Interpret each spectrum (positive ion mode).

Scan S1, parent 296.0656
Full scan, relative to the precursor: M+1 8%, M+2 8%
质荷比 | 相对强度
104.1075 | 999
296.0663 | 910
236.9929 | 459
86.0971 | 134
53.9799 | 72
[M+K]+ of C8H20NO6P, probably Glycero-3-phosphocholine, C[N+](C)(C)CCOP(=O)([O-])OCC(O)CO. Class: Glycerophospholipids. Elutes at 10.8 min.
Candidates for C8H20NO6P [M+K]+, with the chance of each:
- Glycero-3-phosphocholine, C[N+](C)(C)CCOP(=O)([O-])OCC(O)CO (87%)
- not listed (13%)
Fragment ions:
- m/z 296.0663 precursor
- m/z 236.9929 C5H11KO6P+ (C3H9N lost)
- m/z 104.1075 C5H14NO+ choline
- m/z 86.0971 C5H12N+

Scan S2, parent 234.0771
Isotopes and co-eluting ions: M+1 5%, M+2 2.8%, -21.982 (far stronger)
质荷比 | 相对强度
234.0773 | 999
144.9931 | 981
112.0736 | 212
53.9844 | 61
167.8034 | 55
Ion formula probably C7H17NNaO4S+. Elutes at 7.9 min.
Candidates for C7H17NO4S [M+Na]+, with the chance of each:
- C[N+](C)(CCO)CCCS(=O)(=O)[O-] (12%)
- not listed (88%)
Fragment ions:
- m/z 234.0773 precursor
- m/z 144.9931 C3H6NaO3S+ (C4H11NO lost)
- m/z 112.0736 C4H11NNaO+

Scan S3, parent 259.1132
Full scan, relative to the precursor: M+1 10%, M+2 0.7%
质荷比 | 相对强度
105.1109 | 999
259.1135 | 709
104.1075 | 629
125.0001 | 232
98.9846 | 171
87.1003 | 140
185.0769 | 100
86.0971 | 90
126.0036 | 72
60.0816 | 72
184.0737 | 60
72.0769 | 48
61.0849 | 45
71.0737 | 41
The ion is C8H21NO6P+. What was isolated is the M+1 isotope of that ion. Elutes at 10.8 min.

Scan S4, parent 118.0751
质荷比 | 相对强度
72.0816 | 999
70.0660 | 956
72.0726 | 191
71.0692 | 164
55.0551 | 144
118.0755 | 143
Unassigned. The spectrum may be mixed. Elutes at 9.2 min.

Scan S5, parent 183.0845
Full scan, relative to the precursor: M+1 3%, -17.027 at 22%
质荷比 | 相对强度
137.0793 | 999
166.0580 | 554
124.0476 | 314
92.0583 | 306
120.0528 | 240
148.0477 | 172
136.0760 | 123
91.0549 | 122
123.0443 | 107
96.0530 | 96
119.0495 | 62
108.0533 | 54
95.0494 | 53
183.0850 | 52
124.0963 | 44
The ion is C9H12NO3+. What was isolated is the M+1 isotope of that ion. Elutes at 9.5 min.

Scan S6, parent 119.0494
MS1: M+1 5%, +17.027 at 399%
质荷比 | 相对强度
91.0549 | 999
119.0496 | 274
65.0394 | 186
Ion formula probably C8H7O+. Elutes at 9.5 min.
Candidates, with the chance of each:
- Phenylacetic acid, O=C(O)Cc1ccccc1 as [M+H-H2O]+ (24%)
- Benzofuran, c1ccc2occc2c1 as [M+H]+ (8%)
- not listed (68%)
Fragment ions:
- m/z 119.0496 precursor
- m/z 91.0549 C7H7+ (CO lost)
- m/z 65.0394 C5H5+ (C3H2O lost)

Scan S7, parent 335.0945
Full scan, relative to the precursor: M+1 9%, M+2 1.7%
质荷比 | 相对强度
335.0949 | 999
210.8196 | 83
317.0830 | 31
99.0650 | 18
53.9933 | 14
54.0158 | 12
Ion formula probably C11H20NaO10+. A better scan would help confirm this. Elutes at 10.8 min.

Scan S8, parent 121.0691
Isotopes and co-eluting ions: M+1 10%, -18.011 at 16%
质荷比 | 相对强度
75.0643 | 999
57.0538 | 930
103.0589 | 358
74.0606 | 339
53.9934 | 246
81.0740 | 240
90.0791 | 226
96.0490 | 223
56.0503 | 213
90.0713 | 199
Precursor loses H2O to 103.0589, CH2O2 to 75.0643, CH2O2 + H2O to 57.0538. Elutes at 10.8 min.

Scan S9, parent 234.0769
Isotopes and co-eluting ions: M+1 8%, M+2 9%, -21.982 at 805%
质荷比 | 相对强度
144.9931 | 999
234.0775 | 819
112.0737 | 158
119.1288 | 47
Ion formula probably C7H17NNaO4S+. Elutes at 9.4 min.
Candidates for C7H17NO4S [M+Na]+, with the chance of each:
- C[N+](C)(CCO)CCCS(=O)(=O)[O-] (12%)
- not listed (88%)
Fragment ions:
- m/z 234.0775 precursor
- m/z 144.9931 C3H6NaO3S+ (C4H11NO lost)
- m/z 112.0737 C4H11NNaO+

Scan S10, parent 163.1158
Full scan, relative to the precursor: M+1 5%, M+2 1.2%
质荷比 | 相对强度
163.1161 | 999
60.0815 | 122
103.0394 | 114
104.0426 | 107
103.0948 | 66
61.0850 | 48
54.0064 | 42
The ion is C7H16NO3+. What was isolated is the M+1 isotope of that ion. Elutes at 9.7 min.

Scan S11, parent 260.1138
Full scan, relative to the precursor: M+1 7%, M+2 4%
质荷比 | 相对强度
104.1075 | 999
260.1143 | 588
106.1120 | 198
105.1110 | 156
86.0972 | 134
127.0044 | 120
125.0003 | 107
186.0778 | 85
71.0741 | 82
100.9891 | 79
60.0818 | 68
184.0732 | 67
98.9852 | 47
Formula candidates: C12H22NOS2+ 0.21; C11H18NO6+ 0.11. Elutes at 10.8 min.

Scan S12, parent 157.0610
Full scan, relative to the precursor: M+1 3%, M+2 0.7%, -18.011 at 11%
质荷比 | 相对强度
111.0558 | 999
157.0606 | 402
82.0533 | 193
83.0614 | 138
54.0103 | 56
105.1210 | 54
[M+H]+ of C6H8N2O3, probably O=C(O)C(O)Cc1c[nH]cn1. Class: Azoles. Elutes at 8.3 min.
Candidates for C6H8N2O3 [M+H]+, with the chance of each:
- O=C(O)C(O)Cc1c[nH]cn1 (80%)
- not listed (20%)
Fragment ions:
- m/z 157.0606 precursor
- m/z 111.0558 C5H7N2O+ (CH2O2 lost)
- m/z 83.0614 C4H7N2+ (C2H2O3 lost)

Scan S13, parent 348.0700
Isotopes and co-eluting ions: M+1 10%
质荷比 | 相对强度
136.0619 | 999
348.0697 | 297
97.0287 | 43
[M+H]+ of C10H14N5O7P, probably adenosine 5'-monophosphate, Nc1ncnc2c1ncn2C1OC(COP(=O)(O)O)C(O)C1O. Class: Purine nucleotides. Elutes at 10.9 min.
Candidates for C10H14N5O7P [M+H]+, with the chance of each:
- adenosine 5'-monophosphate, Nc1ncnc2c1ncn2C1OC(COP(=O)(O)O)C(O)C1O (77%)
- 2'-Adenylic acid, Nc1ncnc2c1ncn2C1OC(CO)C(O)C1OP(=O)(O)O (4%)
- 3'-AMP, Nc1ncnc2c1ncn2C1OC(CO)C(OP(=O)(O)O)C1O (3%)
- not listed (16%)
Fragment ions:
- m/z 348.0697 precursor
- m/z 97.0287 C5H5O2+

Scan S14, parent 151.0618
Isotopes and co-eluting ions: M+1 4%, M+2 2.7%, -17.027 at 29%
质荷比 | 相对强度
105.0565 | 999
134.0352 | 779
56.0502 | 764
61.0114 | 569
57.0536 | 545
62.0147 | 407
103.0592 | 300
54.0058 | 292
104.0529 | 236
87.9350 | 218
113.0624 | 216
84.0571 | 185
The ion is C5H12NO2S+. What was isolated is the M+1 isotope of that ion. Elutes at 8.1 min.

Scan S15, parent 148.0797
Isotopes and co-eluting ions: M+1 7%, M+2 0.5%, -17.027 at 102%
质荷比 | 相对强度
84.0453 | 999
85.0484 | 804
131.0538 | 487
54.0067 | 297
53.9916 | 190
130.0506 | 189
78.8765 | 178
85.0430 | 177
The ion is C5H11N2O3+. What was isolated is the M+1 isotope of that ion. Elutes at 11.3 min.

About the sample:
Organism or sample type: Homo sapiens
Mass spectrometer: Thermo Q Exactive HF hybrid Orbitrap
Material: cultured PDAC cells
Treatment: vehicle (PBS)
This injection: chromatography: HILIC; WatersTM CSH-C18 (2.1 x100 mm, 1.7 μm)
Dataset: Targeting Pancreatic Cancer Metabolic Dependencies through Glutamine Antagonism (Lipidomics-human)
Repository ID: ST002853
